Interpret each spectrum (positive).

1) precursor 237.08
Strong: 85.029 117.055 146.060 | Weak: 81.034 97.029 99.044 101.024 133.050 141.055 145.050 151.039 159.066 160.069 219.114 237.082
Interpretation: By mass alone: 117.055 C5H9O3+, 85.029 C4H5O2+. No confident formula. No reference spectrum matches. Retention 1.0 min.

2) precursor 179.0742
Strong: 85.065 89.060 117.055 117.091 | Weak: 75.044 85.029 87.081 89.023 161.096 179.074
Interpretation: By mass alone: 117.091 C6H13O2+, 117.055 C5H9O3+, 89.060 C4H9O2+, 85.065 C5H9O+, 75.044 C3H7O2+. No confident formula. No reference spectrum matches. Retention 0.6 min.

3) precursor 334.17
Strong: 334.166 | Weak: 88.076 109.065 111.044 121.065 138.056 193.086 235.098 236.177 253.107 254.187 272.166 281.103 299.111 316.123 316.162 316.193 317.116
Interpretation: By mass alone: 121.065 C8H9O+, 111.044 C6H7O2+, 109.065 C7H9O+, 88.076 C4H10NO+. No confident formula. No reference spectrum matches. Retention 3.0 min.

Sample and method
Source given for the study: environmental samples
MS platform: Q Exactive
Run details: extract: solid-phase extraction (PPL); setting: coral reef, Moorea; material: reef seawater dissolved organic matter (PPL extract)
Data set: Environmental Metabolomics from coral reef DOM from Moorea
